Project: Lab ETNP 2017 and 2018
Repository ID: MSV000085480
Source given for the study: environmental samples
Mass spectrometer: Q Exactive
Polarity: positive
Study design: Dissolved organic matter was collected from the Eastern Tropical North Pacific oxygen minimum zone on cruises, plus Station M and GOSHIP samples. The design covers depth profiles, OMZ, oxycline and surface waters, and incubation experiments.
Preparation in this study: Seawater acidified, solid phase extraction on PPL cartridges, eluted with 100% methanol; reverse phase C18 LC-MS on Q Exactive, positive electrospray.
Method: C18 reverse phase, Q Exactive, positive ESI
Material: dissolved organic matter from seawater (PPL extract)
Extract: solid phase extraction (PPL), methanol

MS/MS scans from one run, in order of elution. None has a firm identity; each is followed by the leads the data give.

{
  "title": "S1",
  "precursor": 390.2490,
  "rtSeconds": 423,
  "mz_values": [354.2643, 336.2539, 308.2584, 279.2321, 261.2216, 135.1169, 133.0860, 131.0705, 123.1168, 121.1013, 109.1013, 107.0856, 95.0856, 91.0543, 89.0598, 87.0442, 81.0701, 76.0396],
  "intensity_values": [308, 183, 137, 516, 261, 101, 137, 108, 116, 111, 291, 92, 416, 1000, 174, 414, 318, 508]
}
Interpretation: Ion formula probably C19H36NO7+. Estimated probability 0.58.
Peak formulas, by exact mass: 279.2321: C18H31O2+ (loss of CH5NO5); 261.2216: C18H29O+ (loss of CH7NO6); 135.1169: C10H15+; 133.0860: C6H13O3+; 131.0705: C6H11O3+; 123.1168: C9H15+; 121.1013: C9H13+; 109.1013: C8H13+; 107.0856: C8H11+; 95.0856: C7H11+; 91.0543: C7H7+; 89.0598: C4H9O2+; 87.0442: C4H7O2+; 81.0701: C6H9+; 76.0396: C2H6NO2+

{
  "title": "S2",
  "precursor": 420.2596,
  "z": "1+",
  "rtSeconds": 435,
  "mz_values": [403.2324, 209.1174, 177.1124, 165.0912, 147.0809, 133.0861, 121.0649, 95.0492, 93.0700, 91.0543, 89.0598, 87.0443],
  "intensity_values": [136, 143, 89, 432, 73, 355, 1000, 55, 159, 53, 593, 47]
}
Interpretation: [M+NH4]+ of C20H34O8; a weak lead is OCCOCCOCCOCCOCCOCCOCCOc1ccccc1 or something close to it. Estimated probability 0.53.
Structure candidates for C20H34O8 [M+NH4]+, most likely first: OCCOCCOCCOCCOCCOCCOCCOc1ccccc1 0.46; other 0.54
Peak formulas, by exact mass: 403.2324: C20H35O8+ (loss of NH3); 209.1174: C12H17O3+; 177.1124: C8H17O4+; 165.0912: C10H13O2+; 147.0809: C10H11O+; 133.0861: C6H13O3+; 121.0649: C8H9O+; 95.0492: C6H7O+; 93.0700: C7H9+; 91.0543: C7H7+; 89.0598: C4H9O2+; 87.0443: C4H7O2+

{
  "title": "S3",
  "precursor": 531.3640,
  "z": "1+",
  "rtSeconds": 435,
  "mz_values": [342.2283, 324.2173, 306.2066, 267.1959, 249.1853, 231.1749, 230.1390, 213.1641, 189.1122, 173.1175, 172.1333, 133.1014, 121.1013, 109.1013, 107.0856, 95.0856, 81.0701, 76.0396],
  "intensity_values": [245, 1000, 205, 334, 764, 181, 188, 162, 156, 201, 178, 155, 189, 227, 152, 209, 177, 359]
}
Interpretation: Ion C27H51N2O8+, likely [M+NH4]+ of C27H47NO8; structure open. Estimated probability 0.89.
Peak formulas, by exact mass: 342.2283: C18H32NO5+ (loss of C9H19NO3); 324.2173: C18H30NO4+; 267.1959: C16H27O3+; 249.1853: C16H25O2+; 231.1749: C16H23O+; 230.1390: C11H20NO4+; 213.1641: C16H21+; 189.1122: C9H17O4+; 173.1175: C9H17O3+; 172.1333: C9H18NO2+; 133.1014: C10H13+; 121.1013: C9H13+; 109.1013: C8H13+; 107.0856: C8H11+; 95.0856: C7H11+; 81.0701: C6H9+; 76.0396: C2H6NO2+

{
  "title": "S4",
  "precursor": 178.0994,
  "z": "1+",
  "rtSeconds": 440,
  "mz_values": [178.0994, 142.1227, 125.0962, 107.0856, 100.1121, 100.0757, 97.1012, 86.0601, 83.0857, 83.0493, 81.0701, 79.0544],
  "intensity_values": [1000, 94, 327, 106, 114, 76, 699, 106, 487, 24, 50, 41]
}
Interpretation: [M+H]+ of C8H16ClNO; best candidate, uncertain: 8-chlorooctanamide, NC(=O)CCCCCCCCl. Class: Fatty Acyls. Estimated probability 0.64.
Structure candidates for C8H16ClNO [M+H]+, most likely first: 8-chlorooctanamide, NC(=O)CCCCCCCCl 0.64; other 0.36
Peak formulas, by exact mass: 178.0994: C8H17ClNO+ (precursor); 142.1227: C8H16NO+ (loss of HCl); 100.1121: C6H14N+ (loss of C2H3ClO); 100.0757: C5H10NO+ (loss of C3H7Cl); 97.1012: C7H13+ (loss of CH4ClNO); 86.0601: C4H8NO+ (loss of C4H9Cl); 83.0857: C6H11+ (loss of C2H6ClNO); 81.0701: C6H9+ (loss of C2H8ClNO); 79.0544: C6H7+ (loss of C2H10ClNO)

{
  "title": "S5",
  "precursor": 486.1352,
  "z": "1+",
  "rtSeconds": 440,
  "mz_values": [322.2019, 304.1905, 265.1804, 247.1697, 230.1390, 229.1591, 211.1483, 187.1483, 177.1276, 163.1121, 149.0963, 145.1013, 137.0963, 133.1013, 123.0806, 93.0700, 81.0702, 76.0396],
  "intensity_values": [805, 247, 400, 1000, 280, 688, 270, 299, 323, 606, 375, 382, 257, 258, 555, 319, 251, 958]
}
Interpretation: By mass alone: 163.1121 C11H15O+, 149.0963 C10H13O+, 145.1013 C11H13+, 137.0963 C9H13O+, 133.1013 C10H13+, 123.0806 C8H11O+, 93.0700 C7H9+, 81.0702 C6H9+, 76.0396 C2H6NO2+.

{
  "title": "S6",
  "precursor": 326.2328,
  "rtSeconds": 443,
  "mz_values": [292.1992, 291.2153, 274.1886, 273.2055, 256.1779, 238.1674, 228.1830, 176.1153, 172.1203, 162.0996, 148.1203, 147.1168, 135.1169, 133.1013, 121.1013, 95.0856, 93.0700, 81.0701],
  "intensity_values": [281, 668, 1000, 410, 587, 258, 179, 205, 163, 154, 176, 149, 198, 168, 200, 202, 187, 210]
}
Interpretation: Ion formula C18H32NO4+; adduct and structure open. A better scan would help confirm this. Much of the strong signal is not assigned to this ion.

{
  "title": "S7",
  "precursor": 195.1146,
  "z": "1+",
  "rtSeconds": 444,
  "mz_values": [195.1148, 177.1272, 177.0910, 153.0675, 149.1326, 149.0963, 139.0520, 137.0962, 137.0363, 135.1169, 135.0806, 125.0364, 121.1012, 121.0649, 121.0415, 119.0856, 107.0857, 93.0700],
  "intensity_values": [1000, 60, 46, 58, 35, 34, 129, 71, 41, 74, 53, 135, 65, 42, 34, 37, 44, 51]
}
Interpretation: [M+H]+ of C8H19O3P; a weak lead is Octylphosphonic acid, CCCCCCCCP(=O)(O)O or something close to it. Estimated probability 0.53.
Peak formulas, by exact mass: 195.1148: C8H20O3P+ (precursor); 153.0675: C5H14O3P+ (loss of C3H6); 139.0520: C4H12O3P+ (loss of C4H8); 137.0363: C4H10O3P+ (loss of C4H10); 125.0364: C3H10O3P+ (loss of C5H10); 107.0857: C8H11+ (loss of H9O3P); 93.0700: C7H9+ (loss of CH11O3P)

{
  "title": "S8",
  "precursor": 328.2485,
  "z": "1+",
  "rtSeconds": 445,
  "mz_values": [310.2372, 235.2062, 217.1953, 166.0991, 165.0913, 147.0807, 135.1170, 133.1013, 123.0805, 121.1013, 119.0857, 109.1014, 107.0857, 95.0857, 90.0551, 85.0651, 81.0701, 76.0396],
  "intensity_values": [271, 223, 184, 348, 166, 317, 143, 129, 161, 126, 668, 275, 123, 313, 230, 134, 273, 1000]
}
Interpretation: Ion C18H34NO4+, likely [M+H]+ of C18H33NO4; structure open. Class: Carboxylic acids and derivatives. Estimated probability 0.97.
Peak formulas, by exact mass: 310.2372: C18H32NO3+ (loss of H2O); 235.2062: C16H27O+ (loss of C2H7NO3); 217.1953: C16H25+ (loss of C2H9NO4); 166.0991: C10H14O2+•; 165.0913: C10H13O2+ (loss of C8H21NO2); 147.0807: C10H11O+ (loss of C8H23NO3); 135.1170: C10H15+ (loss of C8H19NO4); 133.1013: C10H13+ (loss of C8H21NO4); 123.0805: C8H11O+; 121.1013: C9H13+; 119.0857: C9H11+; 109.1014: C8H13+; 107.0857: C8H11+; 95.0857: C7H11+; 90.0551: C3H8NO2+; 85.0651: C5H9O+; 81.0701: C6H9+; 76.0396: C2H6NO2+

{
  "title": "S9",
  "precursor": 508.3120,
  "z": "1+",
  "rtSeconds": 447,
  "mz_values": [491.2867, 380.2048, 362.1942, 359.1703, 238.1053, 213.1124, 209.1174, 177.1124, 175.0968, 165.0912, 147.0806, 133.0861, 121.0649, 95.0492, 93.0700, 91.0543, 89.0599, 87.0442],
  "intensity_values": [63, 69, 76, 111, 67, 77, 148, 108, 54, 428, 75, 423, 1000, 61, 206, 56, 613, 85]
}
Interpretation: Likely OCCOCCOCCOCCOCCOCCOCCOCCOCCOc1ccccc1 (C24H42O10, [M+NH4]+). Estimated probability 0.75.
Structure candidates for C24H42O10 [M+NH4]+, most likely first: OCCOCCOCCOCCOCCOCCOCCOCCOCCOc1ccccc1 0.75; other 0.25
Peak formulas, by exact mass: 491.2867: C24H43O10+ (loss of NH3); 213.1124: C11H17O4+; 209.1174: C12H17O3+; 177.1124: C8H17O4+; 175.0968: C8H15O4+; 165.0912: C10H13O2+; 147.0806: C10H11O+; 133.0861: C6H13O3+; 121.0649: C8H9O+; 95.0492: C6H7O+; 93.0700: C7H9+; 91.0543: C7H7+; 89.0599: C4H9O2+; 87.0442: C4H7O2+

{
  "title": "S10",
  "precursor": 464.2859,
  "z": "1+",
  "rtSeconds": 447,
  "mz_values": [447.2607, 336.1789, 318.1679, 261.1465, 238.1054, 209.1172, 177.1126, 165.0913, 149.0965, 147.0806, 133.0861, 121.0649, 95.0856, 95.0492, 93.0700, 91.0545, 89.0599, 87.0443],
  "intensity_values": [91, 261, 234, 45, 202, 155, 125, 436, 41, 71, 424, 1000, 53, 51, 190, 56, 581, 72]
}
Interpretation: [M+NH4]+ of C22H38O9; best candidate, uncertain: OCCOCCOCCOCCOCCOCCOCCOCCOc1ccccc1. Estimated probability 0.65.
Structure candidates for C22H38O9 [M+NH4]+, most likely first: OCCOCCOCCOCCOCCOCCOCCOCCOc1ccccc1 0.65; other 0.35
Peak formulas, by exact mass: 209.1172: C12H17O3+; 177.1126: C8H17O4+; 165.0913: C10H13O2+; 149.0965: C10H13O+; 147.0806: C10H11O+; 133.0861: C6H13O3+; 121.0649: C8H9O+; 95.0856: C7H11+; 95.0492: C6H7O+; 93.0700: C7H9+; 91.0545: C7H7+; 89.0599: C4H9O2+; 87.0443: C4H7O2+

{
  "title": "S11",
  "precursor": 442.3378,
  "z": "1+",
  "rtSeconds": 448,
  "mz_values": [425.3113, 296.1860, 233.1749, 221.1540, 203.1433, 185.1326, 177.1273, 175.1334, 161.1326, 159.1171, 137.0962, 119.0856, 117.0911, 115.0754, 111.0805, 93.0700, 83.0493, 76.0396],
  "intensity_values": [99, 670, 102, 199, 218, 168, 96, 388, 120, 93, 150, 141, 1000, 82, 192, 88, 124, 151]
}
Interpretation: [M+NH4]+ of C21H44O8; a weak lead is PPG (7), CC(O)COC(C)COC(C)COC(C)COC(C)COC(C)COC(C)CO or something close to it. Estimated probability 0.56.
Structure candidates for C21H44O8 [M+NH4]+, most likely first: PPG (7), CC(O)COC(C)COC(C)COC(C)COC(C)COC(C)COC(C)CO 0.21; OCCCOCCCOCCCOCCCOCCCOCCCOCCCO 0.05; other 0.74
Peak formulas, by exact mass: 425.3113: C21H45O8+ (loss of NH3); 233.1749: C12H25O4+; 221.1540: C14H21O2+; 203.1433: C14H19O+; 185.1326: C14H17+; 177.1273: C12H17O+; 175.1334: C9H19O3+; 161.1326: C12H17+; 159.1171: C12H15+; 137.0962: C9H13O+; 119.0856: C9H11+; 117.0911: C6H13O2+; 115.0754: C6H11O2+; 111.0805: C7H11O+; 93.0700: C7H9+; 83.0493: C5H7O+

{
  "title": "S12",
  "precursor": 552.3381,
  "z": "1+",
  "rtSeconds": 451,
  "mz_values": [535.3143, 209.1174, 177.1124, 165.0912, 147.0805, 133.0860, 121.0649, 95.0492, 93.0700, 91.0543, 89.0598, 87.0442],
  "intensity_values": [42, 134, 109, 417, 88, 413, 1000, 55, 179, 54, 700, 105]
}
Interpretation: Likely OCCOCCOCCOCCOCCOCCOCCOCCOCCOCCOc1ccccc1 (C26H46O11, [M+NH4]+). Estimated probability 0.74.
Structure candidates for C26H46O11 [M+NH4]+, most likely first: OCCOCCOCCOCCOCCOCCOCCOCCOCCOCCOc1ccccc1 0.74; other 0.26
Peak formulas, by exact mass: 209.1174: C12H17O3+; 177.1124: C8H17O4+; 165.0912: C10H13O2+; 147.0805: C10H11O+; 133.0860: C6H13O3+; 121.0649: C8H9O+; 95.0492: C6H7O+; 93.0700: C7H9+; 91.0543: C7H7+; 89.0598: C4H9O2+; 87.0442: C4H7O2+

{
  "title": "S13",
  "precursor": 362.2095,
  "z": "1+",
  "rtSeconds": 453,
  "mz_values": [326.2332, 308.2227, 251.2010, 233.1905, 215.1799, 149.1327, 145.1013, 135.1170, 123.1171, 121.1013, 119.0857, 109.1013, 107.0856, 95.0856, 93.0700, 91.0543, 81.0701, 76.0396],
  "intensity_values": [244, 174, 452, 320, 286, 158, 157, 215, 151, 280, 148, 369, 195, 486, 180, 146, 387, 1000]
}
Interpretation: Ion formula probably C22H29NNaO2+. This ion alone may not settle the call. Estimated probability 0.84.
Peak formulas, by exact mass: 251.2010: C16H27O2+ (loss of C6H2NNa); 233.1905: C16H25O+ (loss of C6H4NNaO); 215.1799: C16H23+ (loss of C6H6NNaO2); 149.1327: C11H17+; 145.1013: C11H13+; 135.1170: C10H15+; 123.1171: C9H15+; 121.1013: C9H13+; 119.0857: C9H11+; 109.1013: C8H13+; 107.0856: C8H11+; 95.0856: C7H11+; 93.0700: C7H9+; 91.0543: C7H7+; 81.0701: C6H9+; 76.0396: C2H6NO2+

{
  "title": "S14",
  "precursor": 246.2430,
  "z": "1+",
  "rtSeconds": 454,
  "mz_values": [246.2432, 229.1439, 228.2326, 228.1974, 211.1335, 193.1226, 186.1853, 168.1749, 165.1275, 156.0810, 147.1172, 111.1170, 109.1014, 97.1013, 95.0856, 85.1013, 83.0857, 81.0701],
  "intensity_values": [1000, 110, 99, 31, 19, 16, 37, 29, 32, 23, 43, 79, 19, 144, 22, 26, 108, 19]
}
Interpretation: Neutral losses: H2O to 228.2326. By mass alone: 85.1013 C6H13+.

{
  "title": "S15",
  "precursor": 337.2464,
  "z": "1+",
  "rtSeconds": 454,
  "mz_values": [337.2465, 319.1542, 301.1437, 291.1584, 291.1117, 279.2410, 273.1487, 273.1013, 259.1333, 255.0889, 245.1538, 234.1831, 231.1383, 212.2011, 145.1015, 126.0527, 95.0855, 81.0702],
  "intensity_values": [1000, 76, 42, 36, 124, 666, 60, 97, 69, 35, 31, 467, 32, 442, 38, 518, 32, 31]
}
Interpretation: Ion formula probably C17H34N2NaO3+. Estimated probability 0.59.
Structure candidates for C17H34N2O3 [M+Na]+, most likely first: 2-[3-(decanoylamino)propyl-dimethylazaniumyl]acetate, CCCCCCCCCC(=O)NCCC[N+](C)(C)CC(=O)[O-] 0.17; CCCCCCCCCCC(=O)NCCN(CC)CC(=O)O (in silico) 0.05; other 0.78
Peak formulas, by exact mass: 337.2465: C17H34N2NaO3+ (precursor); 279.2410: C15H32N2NaO+ (loss of C2H2O2); 234.1831: C13H25NNaO+ (loss of C4H9NO2); 212.2011: C13H26NO+ (loss of C4H8NNaO2); 145.1015: C11H13+ (loss of C6H21N2NaO3); 126.0527: C4H9NNaO2+; 95.0855: C7H11+; 81.0702: C6H9+

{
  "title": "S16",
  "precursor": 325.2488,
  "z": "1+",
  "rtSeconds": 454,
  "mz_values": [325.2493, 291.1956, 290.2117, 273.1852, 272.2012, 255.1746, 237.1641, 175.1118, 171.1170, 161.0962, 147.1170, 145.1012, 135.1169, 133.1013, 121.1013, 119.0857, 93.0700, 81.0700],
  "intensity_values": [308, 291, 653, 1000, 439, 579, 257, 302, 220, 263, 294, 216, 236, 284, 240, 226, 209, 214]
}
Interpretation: Ion C18H33N2O3+, likely [M+H]+ of C18H32N2O3; structure open. A better scan would help confirm this. Estimated probability 0.76.
Peak formulas, by exact mass: 325.2493: C18H33N2O3+ (precursor); 290.2117: C18H28NO2+ (loss of H2O + NH3); 272.2012: C18H26NO+ (loss of 2 H2O + NH3); 175.1118: C12H15O+ (loss of C6H18N2O2); 171.1170: C13H15+ (loss of C5H18N2O3); 161.0962: C11H13O+ (loss of C7H20N2O2); 147.1170: C11H15+ (loss of C7H18N2O3); 145.1012: C11H13+ (loss of C7H20N2O3); 135.1169: C10H15+ (loss of C8H18N2O3); 133.1013: C10H13+ (loss of C8H20N2O3); 121.1013: C9H13+; 119.0857: C9H11+; 93.0700: C7H9+; 81.0700: C6H9+

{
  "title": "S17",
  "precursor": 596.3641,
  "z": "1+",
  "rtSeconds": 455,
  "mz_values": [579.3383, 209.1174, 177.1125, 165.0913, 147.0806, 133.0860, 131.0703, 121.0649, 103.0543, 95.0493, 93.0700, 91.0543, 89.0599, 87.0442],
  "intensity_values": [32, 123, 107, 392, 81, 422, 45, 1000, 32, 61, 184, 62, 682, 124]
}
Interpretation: Likely OCCOCCOCCOCCOCCOCCOCCOCCOCCOCCOCCOc1ccccc1 (C28H50O12, [M+NH4]+). Class: Phenol ethers. Estimated probability 0.77.
Structure candidates for C28H50O12 [M+NH4]+, most likely first: OCCOCCOCCOCCOCCOCCOCCOCCOCCOCCOCCOc1ccccc1 0.77; other 0.23
Peak formulas, by exact mass: 209.1174: C12H17O3+; 177.1125: C8H17O4+; 165.0913: C10H13O2+; 147.0806: C10H11O+; 133.0860: C6H13O3+; 131.0703: C6H11O3+; 121.0649: C8H9O+; 95.0493: C6H7O+; 93.0700: C7H9+; 91.0543: C7H7+; 89.0599: C4H9O2+; 87.0442: C4H7O2+

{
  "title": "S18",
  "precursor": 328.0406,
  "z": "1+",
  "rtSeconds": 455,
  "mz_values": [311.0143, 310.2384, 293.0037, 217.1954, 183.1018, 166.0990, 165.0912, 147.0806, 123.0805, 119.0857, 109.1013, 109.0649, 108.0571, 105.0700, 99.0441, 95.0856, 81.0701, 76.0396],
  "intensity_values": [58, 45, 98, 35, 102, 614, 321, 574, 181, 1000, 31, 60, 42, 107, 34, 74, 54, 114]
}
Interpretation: Tentative formulas, best first: C14H15ClNO4S+ 0.35. By mass alone: 123.0805 C8H11O+, 119.0857 C9H11+, 109.0649 C7H9O+, 105.0700 C8H9+, 95.0856 C7H11+, 81.0701 C6H9+, 76.0396 C2H6NO2+.

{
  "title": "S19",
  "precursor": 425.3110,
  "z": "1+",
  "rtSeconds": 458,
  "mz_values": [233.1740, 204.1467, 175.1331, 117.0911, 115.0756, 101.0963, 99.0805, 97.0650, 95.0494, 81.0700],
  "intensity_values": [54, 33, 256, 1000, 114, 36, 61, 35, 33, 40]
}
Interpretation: [M+H]+ of C21H44O8; probably PPG (7), CC(O)COC(C)COC(C)COC(C)COC(C)COC(C)COC(C)CO or a near isomer. Estimated probability 0.75.
Structure candidates for C21H44O8 [M+H]+, most likely first: PPG (7), CC(O)COC(C)COC(C)COC(C)COC(C)COC(C)COC(C)CO 0.16; OCCCOCCCOCCCOCCCOCCCOCCCOCCCO 0.05; CC(O)COCC(C)OCC(C)OCC(C)OCC(C)OCC(C)OCC(C)O 0.04; other 0.75
Peak formulas, by exact mass: 233.1740: C12H25O4+ (loss of C9H20O4); 175.1331: C9H19O3+; 117.0911: C6H13O2+; 115.0756: C6H11O2+; 99.0805: C6H11O+; 81.0700: C6H9+

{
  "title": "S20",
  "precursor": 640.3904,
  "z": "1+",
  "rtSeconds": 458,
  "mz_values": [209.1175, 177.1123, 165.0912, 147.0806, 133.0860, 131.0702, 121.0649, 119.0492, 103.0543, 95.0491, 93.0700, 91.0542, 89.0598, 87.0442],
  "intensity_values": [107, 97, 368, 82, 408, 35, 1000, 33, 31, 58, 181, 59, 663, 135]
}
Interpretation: Likely OCCOCCOCCOCCOCCOCCOCCOCCOCCOCCOCCOCCOc1ccccc1 (C30H54O13, [M+NH4]+). Estimated probability 0.75.
Structure candidates for C30H54O13 [M+NH4]+, most likely first: OCCOCCOCCOCCOCCOCCOCCOCCOCCOCCOCCOCCOc1ccccc1 0.75; other 0.25
Peak formulas, by exact mass: 209.1175: C12H17O3+; 177.1123: C8H17O4+; 165.0912: C10H13O2+; 147.0806: C10H11O+; 133.0860: C6H13O3+; 121.0649: C8H9O+; 95.0491: C6H7O+; 93.0700: C7H9+; 91.0542: C7H7+; 89.0598: C4H9O2+; 87.0442: C4H7O2+

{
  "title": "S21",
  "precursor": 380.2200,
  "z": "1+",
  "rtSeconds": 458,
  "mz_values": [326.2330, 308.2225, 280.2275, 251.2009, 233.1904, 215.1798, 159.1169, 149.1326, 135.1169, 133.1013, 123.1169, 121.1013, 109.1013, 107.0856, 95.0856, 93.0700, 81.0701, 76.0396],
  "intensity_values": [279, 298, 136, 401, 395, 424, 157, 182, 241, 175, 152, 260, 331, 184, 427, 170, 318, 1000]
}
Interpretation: Tentative formulas, best first: C17H35NO6P+ 0.63. If right, neutral C17H34NO6P, [M+H]+. If C17H35NO6P+: main product ions: 280.2275 C17H30NO2+, 251.2009 C16H27O2+, 233.1904 C16H25O+, 215.1798 C16H23+, 159.1169 C12H15+, 149.1326 C11H17+, 135.1169 C10H15+, 133.1013 C10H13+, 123.1169 C9H15+, 121.1013 C9H13+, 109.1013 C8H13+, 107.0856 C8H11+, 95.0856 C7H11+, 93.0700 C7H9+, 81.0701 C6H9+, 76.0396 C2H6NO2+.

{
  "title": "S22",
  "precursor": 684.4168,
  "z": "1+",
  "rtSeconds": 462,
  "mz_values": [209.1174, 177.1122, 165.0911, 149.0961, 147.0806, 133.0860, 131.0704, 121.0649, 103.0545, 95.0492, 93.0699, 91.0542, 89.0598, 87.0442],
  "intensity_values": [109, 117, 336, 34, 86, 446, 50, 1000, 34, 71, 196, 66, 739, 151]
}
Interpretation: [M+NH4]+ of C32H58O14; best candidate, uncertain: OCCOCCOCCOCCOCCOCCOCCOCCOCCOCCOCCOCCOCCOc1ccccc1. Class: Phenol ethers. Estimated probability 0.61.
Structure candidates for C32H58O14 [M+NH4]+, most likely first: OCCOCCOCCOCCOCCOCCOCCOCCOCCOCCOCCOCCOCCOc1ccccc1 0.61; other 0.39
Peak formulas, by exact mass: 209.1174: C12H17O3+; 177.1122: C8H17O4+; 165.0911: C10H13O2+; 147.0806: C10H11O+; 133.0860: C6H13O3+; 131.0704: C6H11O3+; 121.0649: C8H9O+; 95.0492: C6H7O+; 93.0699: C7H9+; 91.0542: C7H7+; 89.0598: C4H9O2+; 87.0442: C4H7O2+

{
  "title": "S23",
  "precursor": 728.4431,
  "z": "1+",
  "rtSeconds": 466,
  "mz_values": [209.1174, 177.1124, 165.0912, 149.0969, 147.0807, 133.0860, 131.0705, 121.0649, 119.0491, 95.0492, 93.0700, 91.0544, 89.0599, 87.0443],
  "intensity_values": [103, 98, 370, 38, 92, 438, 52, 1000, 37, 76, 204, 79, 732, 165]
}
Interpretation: [M+NH4]+ of C34H62O15; best candidate, uncertain: OCCOCCOCCOCCOCCOCCOCCOCCOCCOCCOCCOCCOCCOCCOc1ccccc1. Estimated probability 0.64.
Structure candidates for C34H62O15 [M+NH4]+, most likely first: OCCOCCOCCOCCOCCOCCOCCOCCOCCOCCOCCOCCOCCOCCOc1ccccc1 0.64; other 0.36
Peak formulas, by exact mass: 209.1174: C12H17O3+; 177.1124: C8H17O4+; 165.0912: C10H13O2+; 147.0807: C10H11O+; 133.0860: C6H13O3+; 131.0705: C6H11O3+; 121.0649: C8H9O+; 95.0492: C6H7O+; 93.0700: C7H9+; 91.0544: C7H7+; 89.0599: C4H9O2+; 87.0443: C4H7O2+

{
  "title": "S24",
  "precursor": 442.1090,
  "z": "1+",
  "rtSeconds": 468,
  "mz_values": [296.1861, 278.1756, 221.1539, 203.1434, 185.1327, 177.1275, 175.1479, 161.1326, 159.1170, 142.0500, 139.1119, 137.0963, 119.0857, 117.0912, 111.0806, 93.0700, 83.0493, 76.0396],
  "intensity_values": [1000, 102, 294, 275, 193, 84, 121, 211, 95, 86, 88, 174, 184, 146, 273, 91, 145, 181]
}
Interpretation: By mass alone: 161.1326 C12H17+, 159.1170 C12H15+, 142.0500 C6H8NO3+, 139.1119 C9H15O+, 137.0963 C9H13O+, 119.0857 C9H11+, 117.0912 C6H13O2+, 111.0806 C7H11O+, 93.0700 C7H9+, 83.0493 C5H7O+, 76.0396 C2H6NO2+.

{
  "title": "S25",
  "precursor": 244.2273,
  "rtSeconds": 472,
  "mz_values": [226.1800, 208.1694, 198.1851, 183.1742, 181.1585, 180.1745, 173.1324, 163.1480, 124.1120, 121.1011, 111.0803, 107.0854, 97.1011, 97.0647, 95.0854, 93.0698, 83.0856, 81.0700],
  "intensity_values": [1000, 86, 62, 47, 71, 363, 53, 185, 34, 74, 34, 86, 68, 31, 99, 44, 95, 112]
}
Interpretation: Ion C14H30NO2+, likely [M+H]+ of C14H29NO2; structure open. Much of the strong signal is not assigned to this ion.
